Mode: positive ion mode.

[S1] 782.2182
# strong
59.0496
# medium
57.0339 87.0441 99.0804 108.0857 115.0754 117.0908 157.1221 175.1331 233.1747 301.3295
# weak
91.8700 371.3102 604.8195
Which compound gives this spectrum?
By mass alone: 157.1221 C9H17O2+, 117.0908 C6H13O2+, 115.0754 C6H11O2+, 99.0804 C6H11O+, 87.0441 C4H7O2+, 59.0496 C3H7O+, 57.0339 C3H5O+. No confident formula. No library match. Eluted at 9.4 min.

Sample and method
Source given for the study: environmental samples
Instrument: Q Exactive
Method: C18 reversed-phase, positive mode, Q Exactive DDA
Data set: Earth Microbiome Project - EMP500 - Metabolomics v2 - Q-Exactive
